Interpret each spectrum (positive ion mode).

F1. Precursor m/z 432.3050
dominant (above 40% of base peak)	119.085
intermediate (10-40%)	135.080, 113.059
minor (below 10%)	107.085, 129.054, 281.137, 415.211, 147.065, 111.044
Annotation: Small ions: 135.080 C9H11O+, 119.085 C9H11+, 113.059 C6H9O2+, 107.085 C8H11+. Tentative formulas, best first: C21H42N3O6+ (score 0.18, explains 92%). RT 4.5 min.

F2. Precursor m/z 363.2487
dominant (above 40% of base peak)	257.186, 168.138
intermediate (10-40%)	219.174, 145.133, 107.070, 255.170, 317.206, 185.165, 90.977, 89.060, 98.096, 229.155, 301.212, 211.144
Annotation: Losses from the precursor: C2H6O to 317.206. Small ions: 168.138 C10H18NO+, 145.133 C7H17N2O+, 107.070 C4H11O3+, 98.096 C6H12N+, 89.060 C4H9O2+. Commonly read as 89.060 (polyethylene glycol unit), though other structures fit. Tentative formulas, best first: C17H35N2O6+ (score 0.23, explains 79%). RT 3.4 min.

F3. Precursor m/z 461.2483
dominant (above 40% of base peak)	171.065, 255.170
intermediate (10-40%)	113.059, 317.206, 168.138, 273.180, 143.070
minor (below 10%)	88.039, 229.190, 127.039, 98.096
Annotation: Ion formula probably C21H37N2O9+. RT 3.6 min.
Peaks:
88.039: C3H6NO2+
113.059: C6H9O2+
143.070: C7H11O3+
168.138: C10H18NO+
171.065: C8H11O4+
255.170: C13H23N2O3+
273.180: C13H25N2O4+ (C8H12O5 lost)
317.206: C15H29N2O5+ (C6H8O4 lost)

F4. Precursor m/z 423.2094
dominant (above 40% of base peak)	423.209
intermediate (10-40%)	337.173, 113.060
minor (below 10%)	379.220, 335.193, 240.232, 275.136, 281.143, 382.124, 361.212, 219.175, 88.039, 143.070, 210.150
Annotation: Ion formula probably C19H32N2NaO7+. Another ion of the same compound would help confirm this. RT 3.9 min.
Peaks:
113.060: C6H9O2+
240.232: C15H30NO+ (C4H2NNaO6 lost)
275.136: C13H20N2NaO3+ (C6H12O4 lost)
335.193: C16H28N2NaO4+ (C3H4O3 lost)
337.173: C15H26N2NaO5+ (C4H6O2 lost)
379.220: C18H32N2NaO5+ (CO2 lost)
423.209: precursor

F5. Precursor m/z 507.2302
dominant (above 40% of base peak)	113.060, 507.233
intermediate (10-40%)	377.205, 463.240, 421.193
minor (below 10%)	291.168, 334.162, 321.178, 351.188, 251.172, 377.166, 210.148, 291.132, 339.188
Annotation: Ion formula probably C23H36N2NaO9+. Another ion of the same compound would help confirm this. RT 4.4 min.
Peaks:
113.060: C6H9O2+
251.172: C12H24N2NaO2+
291.168: C14H24N2NaO3+
321.178: C15H26N2NaO4+ (C8H10O5 lost)
334.162: C16H25NNaO5+ (C7H11NO4 lost)
351.188: C16H28N2NaO5+ (C7H8O4 lost)
421.193: C19H30N2NaO7+ (C4H6O2 lost)
463.240: C22H36N2NaO7+ (CO2 lost)
507.233: precursor

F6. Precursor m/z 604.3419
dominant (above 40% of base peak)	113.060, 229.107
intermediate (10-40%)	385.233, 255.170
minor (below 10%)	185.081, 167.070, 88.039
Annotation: Small ions: 113.060 C6H9O2+. Tentative formulas, best first: C28H50N3O11+ (score 0.11, explains 97%). RT 4.4 min.

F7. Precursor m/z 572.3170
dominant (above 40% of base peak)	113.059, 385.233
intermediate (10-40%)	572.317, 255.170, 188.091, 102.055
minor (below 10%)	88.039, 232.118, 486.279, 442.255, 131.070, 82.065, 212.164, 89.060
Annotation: Tentative formulas, best first: C27H46N3O10+ (score 0.59, explains 100%). If right, neutral C27H45N3O10, [M+H]+. Assuming C27H46N3O10+: main product ions: 486.279 C23H40N3O8+, 385.233 C19H33N2O6+, 255.170 C13H23N2O3+, 232.118 C10H18NO5+, 188.091 C8H14NO4+, 113.059 C6H9O2+, 102.055 C4H8NO2+, 88.039 C3H6NO2+. RT 3.6 min.

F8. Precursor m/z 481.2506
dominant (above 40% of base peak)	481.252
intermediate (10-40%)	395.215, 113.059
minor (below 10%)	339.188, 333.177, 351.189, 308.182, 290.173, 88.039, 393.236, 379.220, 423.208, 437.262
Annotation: Small ions: 113.059 C6H9O2+, 88.039 C3H6NO2+. RT 3.6 min.

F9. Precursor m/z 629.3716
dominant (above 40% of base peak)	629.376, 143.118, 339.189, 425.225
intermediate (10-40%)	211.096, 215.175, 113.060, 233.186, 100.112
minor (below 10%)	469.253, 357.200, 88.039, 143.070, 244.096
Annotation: Small ions: 143.118 C7H15N2O+, 143.070 C7H11O3+, 113.060 C6H9O2+, 100.112 C6H14N+, 88.039 C3H6NO2+. RT 3.7 min.

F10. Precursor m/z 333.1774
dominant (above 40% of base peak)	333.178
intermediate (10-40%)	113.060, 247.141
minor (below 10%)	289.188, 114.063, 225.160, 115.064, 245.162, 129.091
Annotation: Likely formula C16H26N2O4 ([M+Na]+, ion C16H26N2NaO4+). RT 4.1 min.
Peaks:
113.060: C6H9O2+
129.091: C7H13O2+
225.160: C12H21N2O2+ (C4H5NaO2 lost)
245.162: C13H22N2NaO+ (C3H4O3 lost)
247.141: C12H20N2NaO2+ (C4H6O2 lost)
289.188: C15H26N2NaO2+ (CO2 lost)
333.178: precursor

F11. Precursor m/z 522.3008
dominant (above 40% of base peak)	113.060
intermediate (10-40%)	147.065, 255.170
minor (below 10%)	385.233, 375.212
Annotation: Ion formula probably C23H44N3O10+. Another ion of the same compound would help confirm this. RT 3.8 min.
Peaks:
113.060: C6H9O2+
147.065: C6H11O4+
255.170: C13H23N2O3+
385.233: C19H33N2O6+ (C4H11NO4 lost)

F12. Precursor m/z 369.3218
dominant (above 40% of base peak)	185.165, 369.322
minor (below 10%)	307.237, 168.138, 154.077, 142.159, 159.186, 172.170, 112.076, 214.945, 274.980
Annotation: Possibly a dimer of the ion at 185.165. Small ions: 168.138 C10H18NO+. Tentative formulas, best first: C20H41N4O2+ (score 0.33, explains 68%). RT 4.2 min.

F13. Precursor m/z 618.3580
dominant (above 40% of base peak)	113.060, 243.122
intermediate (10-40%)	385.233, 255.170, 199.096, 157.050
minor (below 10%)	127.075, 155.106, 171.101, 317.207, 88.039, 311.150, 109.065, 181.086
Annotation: Small ions: 157.050 C7H9O4+, 155.106 C9H15O2+, 127.075 C7H11O2+, 113.060 C6H9O2+. RT 4.6 min.

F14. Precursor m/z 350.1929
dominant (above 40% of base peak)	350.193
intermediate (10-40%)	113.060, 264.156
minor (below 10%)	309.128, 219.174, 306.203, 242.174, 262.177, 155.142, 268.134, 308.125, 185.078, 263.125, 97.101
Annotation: Losses from the precursor: CO2 to 306.203. Small ions: 113.060 C6H9O2+. RT 4.2 min.

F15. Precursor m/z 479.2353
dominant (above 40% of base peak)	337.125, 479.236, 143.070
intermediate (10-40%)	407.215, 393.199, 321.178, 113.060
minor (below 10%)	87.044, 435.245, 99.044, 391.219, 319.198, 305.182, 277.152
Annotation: Ion formula probably C24H35N2O8+. Another ion of the same compound would help confirm this. RT 4.6 min.

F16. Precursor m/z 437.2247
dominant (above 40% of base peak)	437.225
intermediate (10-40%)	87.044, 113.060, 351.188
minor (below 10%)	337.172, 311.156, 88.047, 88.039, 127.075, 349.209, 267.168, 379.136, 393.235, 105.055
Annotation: Small ions: 127.075 C7H11O2+, 113.060 C6H9O2+, 88.039 C3H6NO2+, 87.044 C4H7O2+. Tentative formulas, best first: C20H34N2NaO7+ (score 0.43, explains 87%). RT 3.8 min.

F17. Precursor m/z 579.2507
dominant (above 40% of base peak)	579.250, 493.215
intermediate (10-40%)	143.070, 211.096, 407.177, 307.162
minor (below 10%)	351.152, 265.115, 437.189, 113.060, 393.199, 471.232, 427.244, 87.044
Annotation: Small ions: 143.070 C7H11O3+, 113.060 C6H9O2+, 87.044 C4H7O2+. RT 4.4 min.

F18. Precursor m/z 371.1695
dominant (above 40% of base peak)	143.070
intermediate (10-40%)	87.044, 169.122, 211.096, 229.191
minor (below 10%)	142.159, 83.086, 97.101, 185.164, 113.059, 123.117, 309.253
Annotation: Ion formula probably C18H27O8+. A better scan would help confirm this. RT 3.5 min.
Peaks:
83.086: C6H11+
87.044: C4H7O2+
97.101: C7H13+
143.070: C7H11O3+
169.122: C10H17O2+
211.096: C11H15O4+ (C7H12O4 lost)

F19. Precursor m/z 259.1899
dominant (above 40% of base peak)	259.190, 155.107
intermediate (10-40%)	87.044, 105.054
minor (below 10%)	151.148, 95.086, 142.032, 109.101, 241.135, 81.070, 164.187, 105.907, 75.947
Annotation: Ion formula probably C14H27O4+. RT 3.4 min.
Peaks:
87.044: C4H7O2+ (C10H20O2 lost)
95.086: C7H11+ (C7H16O4 lost)
105.054: C4H9O3+ (C10H18O lost)
109.101: C8H13+ (C6H14O4 lost)
151.148: C11H19+ (C3H8O4 lost)
155.107: C9H15O2+ (C5H12O2 lost)
259.190: precursor

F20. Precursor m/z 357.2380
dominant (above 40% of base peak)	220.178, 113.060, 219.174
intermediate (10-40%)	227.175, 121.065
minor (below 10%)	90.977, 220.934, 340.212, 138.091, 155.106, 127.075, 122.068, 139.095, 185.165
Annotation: Ion formula probably C18H33N2O5+. RT 3.8 min.
Peaks:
113.060: C6H9O2+
121.065: C8H9O+
127.075: C7H11O2+
138.091: C8H12NO+
155.106: C9H15O2+
185.165: C10H21N2O+ (C8H12O4 lost)
219.174: C15H23O+ (C3H10N2O4 lost)
227.175: C12H23N2O2+ (C6H10O3 lost)
340.212: C18H30NO5+ (NH3 lost)

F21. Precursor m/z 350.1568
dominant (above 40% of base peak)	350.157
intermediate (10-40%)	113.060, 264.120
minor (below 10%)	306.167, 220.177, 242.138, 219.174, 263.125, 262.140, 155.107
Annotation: Ion formula probably C16H25NNaO6+. RT 3.6 min.
Peaks:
113.060: C6H9O2+
219.174: C15H23O+ (CH2NNaO5 lost)
242.138: C12H20NO4+ (C4H5NaO2 lost)
264.120: C12H19NNaO4+ (C4H6O2 lost)
306.167: C15H25NNaO4+ (CO2 lost)
350.157: precursor

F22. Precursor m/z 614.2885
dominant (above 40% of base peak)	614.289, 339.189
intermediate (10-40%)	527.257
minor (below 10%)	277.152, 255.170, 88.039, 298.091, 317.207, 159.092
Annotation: Tentative formulas, best first: C26H45N3NaO12+ (score 0.12, explains 100%). RT 3.4 min.

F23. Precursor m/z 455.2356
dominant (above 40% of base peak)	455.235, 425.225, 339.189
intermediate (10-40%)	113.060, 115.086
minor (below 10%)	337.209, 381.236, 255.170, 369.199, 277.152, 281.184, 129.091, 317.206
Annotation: Losses from the precursor: CH2O to 425.225. Small ions: 115.086 C5H11N2O+, 113.060 C6H9O2+. Tentative formulas, best first: C18H31N8O6+ (score 0.10, explains 100%). RT 3.5 min.

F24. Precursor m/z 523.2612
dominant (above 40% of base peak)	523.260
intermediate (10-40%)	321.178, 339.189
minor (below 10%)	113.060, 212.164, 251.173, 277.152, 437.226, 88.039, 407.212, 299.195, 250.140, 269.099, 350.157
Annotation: Small ions: 113.060 C6H9O2+, 88.039 C3H6NO2+. RT 4.1 min.

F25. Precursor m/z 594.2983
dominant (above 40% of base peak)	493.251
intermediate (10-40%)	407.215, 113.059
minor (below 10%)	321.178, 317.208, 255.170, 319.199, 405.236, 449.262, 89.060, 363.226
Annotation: Small ions: 113.059 C6H9O2+. Tentative formulas, best first: C27H45N3NaO10+ (score 0.18, explains 100%). RT 3.6 min.

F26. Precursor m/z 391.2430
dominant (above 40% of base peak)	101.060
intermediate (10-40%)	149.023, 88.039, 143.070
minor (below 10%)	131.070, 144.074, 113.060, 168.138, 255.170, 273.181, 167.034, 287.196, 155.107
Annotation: Ion formula probably C18H35N2O7+. Another ion of the same compound would help confirm this. RT 3.5 min.
Peaks:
88.039: C3H6NO2+
101.060: C5H9O2+
113.060: C6H9O2+
131.070: C6H11O3+
143.070: C7H11O3+
149.023: C8H5O3+
168.138: C10H18NO+
255.170: C13H23N2O3+ (C5H12O4 lost)
273.181: C13H25N2O4+ (C5H10O3 lost)

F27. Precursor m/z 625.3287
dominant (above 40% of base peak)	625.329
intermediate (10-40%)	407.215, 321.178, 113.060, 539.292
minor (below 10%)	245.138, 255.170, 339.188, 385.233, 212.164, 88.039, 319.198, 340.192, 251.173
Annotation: Small ions: 113.060 C6H9O2+, 88.039 C3H6NO2+. RT 4.6 min.

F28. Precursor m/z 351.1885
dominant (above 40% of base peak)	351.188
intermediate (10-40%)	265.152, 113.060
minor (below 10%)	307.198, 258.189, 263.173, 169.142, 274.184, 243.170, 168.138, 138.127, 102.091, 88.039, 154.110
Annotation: Likely formula C16H28N2O5 ([M+Na]+, ion C16H28N2NaO5+). Another ion of the same compound would help confirm this. RT 3.3 min.
Peaks:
88.039: C3H6NO2+
102.091: C5H12NO+
113.060: C6H9O2+
138.127: C9H16N+
168.138: C10H18NO+ (C6H10NNaO4 lost)
243.170: C12H23N2O3+ (C4H5NaO2 lost)
263.173: C13H24N2NaO2+ (C3H4O3 lost)
265.152: C12H22N2NaO3+ (C4H6O2 lost)
307.198: C15H28N2NaO3+ (CO2 lost)
351.188: precursor

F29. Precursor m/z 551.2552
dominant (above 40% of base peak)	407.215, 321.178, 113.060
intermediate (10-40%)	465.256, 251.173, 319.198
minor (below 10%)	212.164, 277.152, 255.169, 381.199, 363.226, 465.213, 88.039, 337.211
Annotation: Losses from the precursor: C3H2O3 to 465.256. Small ions: 113.060 C6H9O2+, 88.039 C3H6NO2+. RT 4.6 min.

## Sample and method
Sample origin: Homo sapiens
Mass spectrometer: Q Exactive
Preparation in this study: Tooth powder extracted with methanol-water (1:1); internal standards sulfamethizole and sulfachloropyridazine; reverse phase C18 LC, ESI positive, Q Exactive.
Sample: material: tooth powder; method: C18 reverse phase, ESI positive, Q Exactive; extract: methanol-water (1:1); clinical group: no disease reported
Title: phase2 1000 teeth
